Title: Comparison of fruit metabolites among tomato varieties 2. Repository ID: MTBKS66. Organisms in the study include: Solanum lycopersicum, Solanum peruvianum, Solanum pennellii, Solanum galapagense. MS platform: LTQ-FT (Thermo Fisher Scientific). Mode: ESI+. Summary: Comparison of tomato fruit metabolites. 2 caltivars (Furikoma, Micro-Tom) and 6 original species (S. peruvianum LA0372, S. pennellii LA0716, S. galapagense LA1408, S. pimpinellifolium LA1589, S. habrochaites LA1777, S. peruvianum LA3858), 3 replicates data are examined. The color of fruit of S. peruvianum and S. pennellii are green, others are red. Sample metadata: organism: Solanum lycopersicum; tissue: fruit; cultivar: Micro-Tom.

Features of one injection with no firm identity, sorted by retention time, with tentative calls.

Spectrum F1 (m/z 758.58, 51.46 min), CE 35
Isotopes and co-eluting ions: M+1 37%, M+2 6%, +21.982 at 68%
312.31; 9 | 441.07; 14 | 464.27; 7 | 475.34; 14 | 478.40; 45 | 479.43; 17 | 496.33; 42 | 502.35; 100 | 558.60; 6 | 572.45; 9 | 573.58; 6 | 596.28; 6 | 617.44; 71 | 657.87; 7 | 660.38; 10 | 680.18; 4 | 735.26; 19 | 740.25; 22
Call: Tentative composition C42H81NO8P+. This scan alone may not settle the call. Confidence 0.75.

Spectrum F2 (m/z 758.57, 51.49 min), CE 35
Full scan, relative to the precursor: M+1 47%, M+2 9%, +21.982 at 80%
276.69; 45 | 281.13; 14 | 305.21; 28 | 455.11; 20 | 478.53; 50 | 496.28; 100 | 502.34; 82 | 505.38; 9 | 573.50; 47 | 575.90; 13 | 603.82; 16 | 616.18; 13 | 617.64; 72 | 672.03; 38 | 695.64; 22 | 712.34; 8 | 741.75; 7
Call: Tentative composition C42H81NO8P+. This scan alone may not settle the call.

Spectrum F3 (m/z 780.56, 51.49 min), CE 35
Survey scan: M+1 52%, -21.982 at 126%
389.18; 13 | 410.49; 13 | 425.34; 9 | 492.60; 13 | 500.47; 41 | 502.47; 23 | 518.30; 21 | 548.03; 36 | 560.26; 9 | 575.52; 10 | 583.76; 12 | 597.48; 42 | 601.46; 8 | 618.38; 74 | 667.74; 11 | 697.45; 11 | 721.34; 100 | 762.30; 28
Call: Tentative composition C42H80NNaO8P+. Another ion of the same compound would help confirm this.

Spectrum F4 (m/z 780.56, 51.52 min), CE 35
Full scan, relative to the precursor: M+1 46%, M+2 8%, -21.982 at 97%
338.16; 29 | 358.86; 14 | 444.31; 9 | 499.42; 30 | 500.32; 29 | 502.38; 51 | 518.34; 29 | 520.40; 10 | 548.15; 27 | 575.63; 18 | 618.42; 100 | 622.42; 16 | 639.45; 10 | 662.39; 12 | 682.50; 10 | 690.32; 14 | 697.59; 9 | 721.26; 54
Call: Tentative composition C42H80NNaO8P+. Another ion of the same compound would help confirm this. Confidence 0.53.

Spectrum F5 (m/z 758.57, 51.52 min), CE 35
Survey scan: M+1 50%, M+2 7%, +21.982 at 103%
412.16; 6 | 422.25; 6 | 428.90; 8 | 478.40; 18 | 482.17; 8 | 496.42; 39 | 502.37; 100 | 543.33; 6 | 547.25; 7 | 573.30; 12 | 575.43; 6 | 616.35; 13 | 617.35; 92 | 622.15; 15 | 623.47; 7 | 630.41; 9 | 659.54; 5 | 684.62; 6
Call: Tentative composition C42H81NO8P+. This scan alone may not settle the call.

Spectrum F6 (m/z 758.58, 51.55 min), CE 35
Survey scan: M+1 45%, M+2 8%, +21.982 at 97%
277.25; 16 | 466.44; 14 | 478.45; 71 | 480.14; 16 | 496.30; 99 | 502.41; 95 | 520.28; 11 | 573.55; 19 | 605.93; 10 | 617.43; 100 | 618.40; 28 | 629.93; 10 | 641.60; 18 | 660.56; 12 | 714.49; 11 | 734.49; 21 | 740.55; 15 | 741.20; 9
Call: Tentative composition C42H81NO8P+. This scan alone may not settle the call.

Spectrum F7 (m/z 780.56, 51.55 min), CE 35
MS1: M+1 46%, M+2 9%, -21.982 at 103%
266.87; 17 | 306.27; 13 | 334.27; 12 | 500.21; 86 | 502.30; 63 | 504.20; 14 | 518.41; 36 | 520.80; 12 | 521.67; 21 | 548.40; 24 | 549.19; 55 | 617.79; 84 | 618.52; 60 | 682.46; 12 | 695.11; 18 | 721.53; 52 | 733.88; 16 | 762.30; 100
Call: Tentative composition C42H80NNaO8P+. Another ion of the same compound would help confirm this.

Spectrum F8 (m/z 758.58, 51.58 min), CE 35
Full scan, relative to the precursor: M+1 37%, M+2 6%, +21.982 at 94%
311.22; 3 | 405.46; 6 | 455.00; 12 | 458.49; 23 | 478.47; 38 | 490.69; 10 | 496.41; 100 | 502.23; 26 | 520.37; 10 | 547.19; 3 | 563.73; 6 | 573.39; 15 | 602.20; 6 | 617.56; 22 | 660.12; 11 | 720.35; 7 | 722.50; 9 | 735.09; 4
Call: Tentative composition C42H81NO8P+.

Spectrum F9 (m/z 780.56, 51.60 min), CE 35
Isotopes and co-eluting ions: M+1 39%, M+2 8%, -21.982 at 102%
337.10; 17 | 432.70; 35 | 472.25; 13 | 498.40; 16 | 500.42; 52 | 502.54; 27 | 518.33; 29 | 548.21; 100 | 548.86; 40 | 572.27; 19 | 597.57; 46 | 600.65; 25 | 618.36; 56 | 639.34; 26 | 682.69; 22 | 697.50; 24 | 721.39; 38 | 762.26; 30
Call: Tentative composition C42H80NNaO8P+. Another ion of the same compound would help confirm this.

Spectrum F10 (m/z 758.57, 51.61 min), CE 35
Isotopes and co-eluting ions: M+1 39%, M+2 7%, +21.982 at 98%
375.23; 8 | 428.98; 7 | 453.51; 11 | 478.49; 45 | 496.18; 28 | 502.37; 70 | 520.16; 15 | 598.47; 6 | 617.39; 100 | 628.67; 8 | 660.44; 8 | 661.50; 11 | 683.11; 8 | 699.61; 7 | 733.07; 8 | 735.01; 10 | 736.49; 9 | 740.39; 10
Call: Tentative composition C42H81NO8P+. This scan alone may not settle the call.

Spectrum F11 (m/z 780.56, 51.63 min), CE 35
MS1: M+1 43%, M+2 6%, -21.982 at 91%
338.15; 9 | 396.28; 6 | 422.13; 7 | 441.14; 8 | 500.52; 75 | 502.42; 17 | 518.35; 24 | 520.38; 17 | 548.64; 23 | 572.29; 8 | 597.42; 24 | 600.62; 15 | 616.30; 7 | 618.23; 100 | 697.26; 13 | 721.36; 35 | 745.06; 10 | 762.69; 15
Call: Tentative composition C42H80NNaO8P+. Another ion of the same compound would help confirm this.

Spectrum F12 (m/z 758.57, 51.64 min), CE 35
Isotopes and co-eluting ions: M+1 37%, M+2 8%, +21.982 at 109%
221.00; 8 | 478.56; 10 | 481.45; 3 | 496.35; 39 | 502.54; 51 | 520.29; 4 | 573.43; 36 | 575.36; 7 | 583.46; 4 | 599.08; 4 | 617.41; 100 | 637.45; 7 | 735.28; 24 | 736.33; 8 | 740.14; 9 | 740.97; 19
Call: Tentative composition C42H81NO8P+. This scan alone may not settle the call. Confidence 0.75.

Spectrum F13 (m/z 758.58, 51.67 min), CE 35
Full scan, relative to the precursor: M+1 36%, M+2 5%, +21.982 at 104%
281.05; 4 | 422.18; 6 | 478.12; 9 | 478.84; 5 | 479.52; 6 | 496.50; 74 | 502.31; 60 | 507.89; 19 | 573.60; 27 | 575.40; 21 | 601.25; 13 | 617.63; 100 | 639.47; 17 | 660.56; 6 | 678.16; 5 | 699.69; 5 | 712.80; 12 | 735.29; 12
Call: Tentative composition C42H81NO8P+. This scan alone may not settle the call.

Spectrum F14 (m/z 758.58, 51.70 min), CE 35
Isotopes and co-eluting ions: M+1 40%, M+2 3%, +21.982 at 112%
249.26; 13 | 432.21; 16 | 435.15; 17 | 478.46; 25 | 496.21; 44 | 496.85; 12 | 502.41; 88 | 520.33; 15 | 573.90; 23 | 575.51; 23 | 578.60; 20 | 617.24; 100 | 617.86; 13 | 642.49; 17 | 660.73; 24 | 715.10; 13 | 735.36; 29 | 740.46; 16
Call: Tentative composition C42H81NO8P+. This scan alone may not settle the call.

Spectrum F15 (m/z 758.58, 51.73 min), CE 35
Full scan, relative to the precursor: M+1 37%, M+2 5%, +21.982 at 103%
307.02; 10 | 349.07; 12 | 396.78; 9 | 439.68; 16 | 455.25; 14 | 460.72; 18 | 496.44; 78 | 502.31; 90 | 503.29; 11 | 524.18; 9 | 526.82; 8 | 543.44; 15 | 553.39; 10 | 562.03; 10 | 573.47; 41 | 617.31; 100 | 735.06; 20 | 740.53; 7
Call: Tentative composition C42H81NO8P+. This scan alone may not settle the call. Confidence 0.74.

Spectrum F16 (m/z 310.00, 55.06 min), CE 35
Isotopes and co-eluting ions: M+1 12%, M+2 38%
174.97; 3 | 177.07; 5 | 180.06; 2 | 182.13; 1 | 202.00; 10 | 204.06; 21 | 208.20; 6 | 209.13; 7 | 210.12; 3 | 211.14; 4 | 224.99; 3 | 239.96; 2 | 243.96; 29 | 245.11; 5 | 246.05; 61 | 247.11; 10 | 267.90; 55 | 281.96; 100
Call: Reads as inorganic or metal-containing ion. Confidence 0.80.

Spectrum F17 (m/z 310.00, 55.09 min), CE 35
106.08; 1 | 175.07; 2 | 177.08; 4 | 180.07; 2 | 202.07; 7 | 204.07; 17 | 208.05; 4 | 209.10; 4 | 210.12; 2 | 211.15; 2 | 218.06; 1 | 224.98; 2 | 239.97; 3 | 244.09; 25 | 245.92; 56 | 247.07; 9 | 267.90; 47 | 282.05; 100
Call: Reads as inorganic or metal-containing ion. This scan alone may not settle the call. Confidence 0.78.

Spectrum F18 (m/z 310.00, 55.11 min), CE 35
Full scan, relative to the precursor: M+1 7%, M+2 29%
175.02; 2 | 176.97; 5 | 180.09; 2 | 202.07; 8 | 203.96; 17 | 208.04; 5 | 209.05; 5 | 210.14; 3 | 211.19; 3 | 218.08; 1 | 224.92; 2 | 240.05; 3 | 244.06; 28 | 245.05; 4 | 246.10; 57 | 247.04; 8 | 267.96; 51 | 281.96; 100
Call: Reads as inorganic or metal-containing ion. This scan alone may not settle the call. Confidence 0.78.

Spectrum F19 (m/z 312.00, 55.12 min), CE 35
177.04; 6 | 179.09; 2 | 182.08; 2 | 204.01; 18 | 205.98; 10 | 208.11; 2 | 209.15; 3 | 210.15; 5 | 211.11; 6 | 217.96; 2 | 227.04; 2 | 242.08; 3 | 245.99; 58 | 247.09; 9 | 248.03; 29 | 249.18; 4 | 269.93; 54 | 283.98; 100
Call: Reads as inorganic or metal-containing ion. This scan alone may not settle the call. Confidence 0.78.

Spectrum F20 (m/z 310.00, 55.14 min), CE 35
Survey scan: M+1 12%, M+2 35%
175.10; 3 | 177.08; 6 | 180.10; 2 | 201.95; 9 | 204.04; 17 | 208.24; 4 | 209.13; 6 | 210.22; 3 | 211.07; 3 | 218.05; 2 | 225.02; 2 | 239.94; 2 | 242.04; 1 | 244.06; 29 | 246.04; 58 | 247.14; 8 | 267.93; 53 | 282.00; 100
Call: Reads as inorganic or metal-containing ion. This scan alone may not settle the call. Confidence 0.78.

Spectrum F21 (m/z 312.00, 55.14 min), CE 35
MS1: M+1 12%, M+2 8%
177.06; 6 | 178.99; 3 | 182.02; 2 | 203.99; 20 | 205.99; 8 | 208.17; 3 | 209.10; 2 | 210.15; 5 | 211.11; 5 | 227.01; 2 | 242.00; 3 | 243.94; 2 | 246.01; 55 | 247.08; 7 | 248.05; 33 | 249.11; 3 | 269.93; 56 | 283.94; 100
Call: Reads as inorganic or metal-containing ion. This scan alone may not settle the call. Confidence 0.78.

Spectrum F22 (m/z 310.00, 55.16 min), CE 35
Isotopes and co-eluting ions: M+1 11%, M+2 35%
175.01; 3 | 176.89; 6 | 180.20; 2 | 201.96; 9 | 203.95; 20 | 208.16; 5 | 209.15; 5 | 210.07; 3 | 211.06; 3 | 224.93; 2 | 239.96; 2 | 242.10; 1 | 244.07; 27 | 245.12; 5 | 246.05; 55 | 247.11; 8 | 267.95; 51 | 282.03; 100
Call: Reads as inorganic or metal-containing ion. This scan alone may not settle the call. Confidence 0.78.

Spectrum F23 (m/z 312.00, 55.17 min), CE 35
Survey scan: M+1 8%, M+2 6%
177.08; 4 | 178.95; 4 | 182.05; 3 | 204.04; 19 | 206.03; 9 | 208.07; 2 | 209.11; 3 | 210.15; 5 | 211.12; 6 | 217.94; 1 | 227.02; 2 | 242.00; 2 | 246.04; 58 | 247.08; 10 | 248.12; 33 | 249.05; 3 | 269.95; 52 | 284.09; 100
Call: Reads as inorganic or metal-containing ion. This scan alone may not settle the call. Confidence 0.78.

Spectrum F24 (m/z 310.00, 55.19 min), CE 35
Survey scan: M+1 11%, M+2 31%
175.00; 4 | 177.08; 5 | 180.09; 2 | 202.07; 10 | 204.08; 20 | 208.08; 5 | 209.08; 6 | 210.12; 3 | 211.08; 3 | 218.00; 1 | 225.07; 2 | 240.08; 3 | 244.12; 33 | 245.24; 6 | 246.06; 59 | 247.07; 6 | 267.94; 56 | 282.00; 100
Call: Reads as inorganic or metal-containing ion. This scan alone may not settle the call. Confidence 0.78.

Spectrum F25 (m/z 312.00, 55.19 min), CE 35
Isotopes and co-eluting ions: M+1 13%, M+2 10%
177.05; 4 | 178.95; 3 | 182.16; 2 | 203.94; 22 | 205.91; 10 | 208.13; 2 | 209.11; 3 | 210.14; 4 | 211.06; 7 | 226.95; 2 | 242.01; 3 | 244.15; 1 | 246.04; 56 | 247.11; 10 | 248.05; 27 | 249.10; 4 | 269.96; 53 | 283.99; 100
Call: Reads as inorganic or metal-containing ion. This scan alone may not settle the call. Confidence 0.78.
